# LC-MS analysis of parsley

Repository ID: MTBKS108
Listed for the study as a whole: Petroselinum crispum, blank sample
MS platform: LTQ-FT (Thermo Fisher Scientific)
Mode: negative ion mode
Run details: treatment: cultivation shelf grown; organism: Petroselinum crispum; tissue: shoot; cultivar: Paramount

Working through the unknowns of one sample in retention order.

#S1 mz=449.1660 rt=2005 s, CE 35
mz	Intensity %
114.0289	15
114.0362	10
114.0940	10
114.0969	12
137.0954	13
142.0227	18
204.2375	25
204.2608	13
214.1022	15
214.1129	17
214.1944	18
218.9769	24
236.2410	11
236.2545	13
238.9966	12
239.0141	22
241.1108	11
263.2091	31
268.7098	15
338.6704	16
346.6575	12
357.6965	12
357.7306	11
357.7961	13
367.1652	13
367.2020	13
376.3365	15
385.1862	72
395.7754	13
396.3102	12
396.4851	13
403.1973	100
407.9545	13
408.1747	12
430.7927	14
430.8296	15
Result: Tentative composition C19H29O12-. Much of the strong signal is not assigned to this ion.

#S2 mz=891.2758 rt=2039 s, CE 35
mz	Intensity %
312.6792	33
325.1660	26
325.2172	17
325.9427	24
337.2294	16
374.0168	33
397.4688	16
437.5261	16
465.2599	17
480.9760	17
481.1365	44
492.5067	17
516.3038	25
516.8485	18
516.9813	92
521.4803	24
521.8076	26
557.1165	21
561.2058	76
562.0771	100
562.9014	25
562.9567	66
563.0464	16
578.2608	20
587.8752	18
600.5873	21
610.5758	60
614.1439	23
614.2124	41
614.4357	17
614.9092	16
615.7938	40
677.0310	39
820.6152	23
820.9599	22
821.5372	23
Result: Tentative composition C38H51O24-. This scan alone may not settle the call. Much of the strong signal is not assigned to this ion.

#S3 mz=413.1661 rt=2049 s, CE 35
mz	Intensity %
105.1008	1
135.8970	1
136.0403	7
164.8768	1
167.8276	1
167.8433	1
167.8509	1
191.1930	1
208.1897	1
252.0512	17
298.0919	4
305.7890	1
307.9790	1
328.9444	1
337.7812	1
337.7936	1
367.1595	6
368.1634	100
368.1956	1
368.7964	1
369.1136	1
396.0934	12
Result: Ion formula C16H29O12-; adduct and structure open. This ion alone may not settle the call. Much of the strong signal is not assigned to this ion.

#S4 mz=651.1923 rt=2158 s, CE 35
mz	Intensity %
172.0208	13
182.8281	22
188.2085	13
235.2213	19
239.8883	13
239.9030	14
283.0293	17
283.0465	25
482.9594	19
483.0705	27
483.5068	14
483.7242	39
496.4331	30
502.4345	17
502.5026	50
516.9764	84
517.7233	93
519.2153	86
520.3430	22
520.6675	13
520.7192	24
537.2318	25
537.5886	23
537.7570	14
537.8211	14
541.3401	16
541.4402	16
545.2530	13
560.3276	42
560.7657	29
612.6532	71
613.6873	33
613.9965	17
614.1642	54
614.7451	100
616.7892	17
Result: Tentative composition C30H35O16-. Much of the strong signal is not assigned to this ion.

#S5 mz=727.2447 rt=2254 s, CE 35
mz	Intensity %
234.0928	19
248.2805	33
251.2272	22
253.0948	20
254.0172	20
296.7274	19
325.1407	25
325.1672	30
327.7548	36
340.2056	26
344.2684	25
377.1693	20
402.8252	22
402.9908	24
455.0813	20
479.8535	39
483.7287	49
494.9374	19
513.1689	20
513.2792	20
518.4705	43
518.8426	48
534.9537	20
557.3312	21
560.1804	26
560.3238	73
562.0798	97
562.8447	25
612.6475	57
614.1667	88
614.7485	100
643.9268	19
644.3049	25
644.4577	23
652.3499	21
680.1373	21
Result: Tentative composition C33H43O18-. Much of the strong signal is not assigned to this ion.

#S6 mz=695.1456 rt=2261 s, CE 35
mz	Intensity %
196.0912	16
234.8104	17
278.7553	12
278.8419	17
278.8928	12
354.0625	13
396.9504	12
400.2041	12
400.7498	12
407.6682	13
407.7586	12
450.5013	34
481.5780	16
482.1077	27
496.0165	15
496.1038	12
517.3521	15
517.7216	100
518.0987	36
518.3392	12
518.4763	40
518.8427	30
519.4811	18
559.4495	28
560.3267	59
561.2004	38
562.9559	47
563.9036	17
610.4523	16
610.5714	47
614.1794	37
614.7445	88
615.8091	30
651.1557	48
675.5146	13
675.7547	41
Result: Tentative composition C30H31O19-. Much of the strong signal is not assigned to this ion.

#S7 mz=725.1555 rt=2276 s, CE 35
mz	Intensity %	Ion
241.0327	6
283.2409	4
325.1483	7
328.3362	3
343.0679	4
405.4800	3
452.4298	3
478.9065	7
479.8596	7
496.2996	3
502.5085	7
511.9560	5
516.9786	15
517.3557	4
517.7197	7
517.9144	3
518.0872	5
518.4600	6
519.1140	100	C24H23O13-
519.5848	4
521.4771	8
523.0479	4
528.0936	4
539.3665	7
557.4863	5
559.7082	3
559.8711	4
560.3275	9
561.1233	14	C26H25O14-
561.3253	3
562.0779	14	C28H18O13-•
596.1153	3
610.5706	12
612.6551	9
670.7189	4
681.1669	17	C30H33O18- (loss of CO2)
Result: Tentative composition C31H33O20-. Confidence 0.80.

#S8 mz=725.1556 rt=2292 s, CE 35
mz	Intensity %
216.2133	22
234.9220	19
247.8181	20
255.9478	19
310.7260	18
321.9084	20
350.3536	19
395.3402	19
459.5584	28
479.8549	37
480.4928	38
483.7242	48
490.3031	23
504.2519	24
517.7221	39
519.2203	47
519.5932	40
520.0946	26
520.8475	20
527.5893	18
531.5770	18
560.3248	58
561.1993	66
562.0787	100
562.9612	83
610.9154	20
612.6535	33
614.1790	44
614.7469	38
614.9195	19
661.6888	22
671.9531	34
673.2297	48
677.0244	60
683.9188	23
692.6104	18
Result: Tentative composition C31H33O20-. This scan alone may not settle the call. Much of the strong signal is not assigned to this ion.

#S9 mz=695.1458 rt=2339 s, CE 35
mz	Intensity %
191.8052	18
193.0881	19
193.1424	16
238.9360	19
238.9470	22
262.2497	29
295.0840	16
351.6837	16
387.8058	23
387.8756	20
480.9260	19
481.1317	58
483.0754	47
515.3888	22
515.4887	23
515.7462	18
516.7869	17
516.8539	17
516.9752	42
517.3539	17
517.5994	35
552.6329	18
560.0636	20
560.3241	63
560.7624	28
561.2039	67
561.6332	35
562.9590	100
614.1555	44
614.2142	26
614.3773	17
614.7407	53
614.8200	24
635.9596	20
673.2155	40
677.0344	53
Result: Tentative composition C30H31O19-. Much of the strong signal is not assigned to this ion.

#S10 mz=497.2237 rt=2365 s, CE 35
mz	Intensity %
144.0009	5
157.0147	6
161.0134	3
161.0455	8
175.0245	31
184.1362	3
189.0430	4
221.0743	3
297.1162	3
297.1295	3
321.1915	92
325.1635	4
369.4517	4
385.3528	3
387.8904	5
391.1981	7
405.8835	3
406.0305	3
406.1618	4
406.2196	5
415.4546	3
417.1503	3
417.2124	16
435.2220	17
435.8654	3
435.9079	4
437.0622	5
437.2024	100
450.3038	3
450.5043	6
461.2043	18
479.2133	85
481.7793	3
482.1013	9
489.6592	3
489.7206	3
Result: Neutral losses: H2O to 479.2133, 2 H2O to 461.2043, C2H4O2 to 437.2024, C6H8O6 to 321.1915. Formula candidates: C21H37O13- (77% of fragment height); C22H33N4O9- (79% of fragment height). Under C21H37O13-: main product ions: 479.2133 C21H35O12-, 461.2043 C21H33O11-, 437.2024 C19H33O11-, 435.2220 C20H35O10-, 417.2124 C20H33O9-, 391.1981 C18H31O9-, 321.1915 C15H29O7-, 175.0245 C6H7O6-, 161.0455 C6H9O5-, 157.0147 C6H5O5-.

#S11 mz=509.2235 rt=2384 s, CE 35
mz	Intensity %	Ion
333.1924	1
463.2189	100	C21H35O11- (loss of CH2O2)
464.2226	11
491.2143	2
Result: Tentative composition C22H37O13-. Confidence 0.57.

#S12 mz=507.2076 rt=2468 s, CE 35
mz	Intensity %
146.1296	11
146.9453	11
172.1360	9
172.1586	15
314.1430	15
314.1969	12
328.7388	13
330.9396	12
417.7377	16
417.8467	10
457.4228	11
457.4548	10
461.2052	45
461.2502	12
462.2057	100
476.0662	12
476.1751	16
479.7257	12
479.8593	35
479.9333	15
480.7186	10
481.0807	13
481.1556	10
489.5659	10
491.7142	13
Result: Tentative composition C22H35O13-. Much of the strong signal is not assigned to this ion.

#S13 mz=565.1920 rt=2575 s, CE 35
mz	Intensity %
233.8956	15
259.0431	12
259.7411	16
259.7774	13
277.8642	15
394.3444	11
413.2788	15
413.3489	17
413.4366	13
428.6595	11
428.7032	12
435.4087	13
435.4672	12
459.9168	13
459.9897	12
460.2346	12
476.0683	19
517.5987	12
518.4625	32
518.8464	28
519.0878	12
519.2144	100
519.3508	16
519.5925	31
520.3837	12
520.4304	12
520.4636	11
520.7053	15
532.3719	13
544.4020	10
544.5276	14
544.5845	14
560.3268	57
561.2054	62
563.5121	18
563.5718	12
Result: Tentative composition C27H33O13-. Much of the strong signal is not assigned to this ion.

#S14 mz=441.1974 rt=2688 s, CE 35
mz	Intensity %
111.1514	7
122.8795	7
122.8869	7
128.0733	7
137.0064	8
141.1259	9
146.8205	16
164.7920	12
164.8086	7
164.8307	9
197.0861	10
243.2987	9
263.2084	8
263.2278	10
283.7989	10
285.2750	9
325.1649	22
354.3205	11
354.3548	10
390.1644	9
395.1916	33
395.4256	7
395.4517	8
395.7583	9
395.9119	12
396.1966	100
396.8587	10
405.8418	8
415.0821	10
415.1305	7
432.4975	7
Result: Tentative composition C18H33O12-.

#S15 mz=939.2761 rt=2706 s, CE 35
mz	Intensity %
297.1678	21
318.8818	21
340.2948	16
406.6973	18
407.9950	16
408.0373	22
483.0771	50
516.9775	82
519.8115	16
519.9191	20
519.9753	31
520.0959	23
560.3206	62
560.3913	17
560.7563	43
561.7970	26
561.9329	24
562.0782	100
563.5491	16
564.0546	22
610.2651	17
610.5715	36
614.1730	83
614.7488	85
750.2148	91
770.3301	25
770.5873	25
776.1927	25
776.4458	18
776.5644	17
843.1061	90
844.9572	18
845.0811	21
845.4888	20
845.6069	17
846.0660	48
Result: Tentative composition C42H51O24-. This scan alone may not settle the call. Much of the strong signal is not assigned to this ion.

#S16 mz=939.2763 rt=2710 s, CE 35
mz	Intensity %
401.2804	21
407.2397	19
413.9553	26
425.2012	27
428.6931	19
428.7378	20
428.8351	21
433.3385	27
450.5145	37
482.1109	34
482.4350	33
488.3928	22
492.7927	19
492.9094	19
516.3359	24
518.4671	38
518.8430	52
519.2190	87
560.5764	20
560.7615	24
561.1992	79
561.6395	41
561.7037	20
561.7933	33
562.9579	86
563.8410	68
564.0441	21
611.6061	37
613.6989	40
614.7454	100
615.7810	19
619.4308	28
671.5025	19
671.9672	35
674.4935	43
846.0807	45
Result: Tentative composition C42H51O24-. This scan alone may not settle the call. Much of the strong signal is not assigned to this ion.
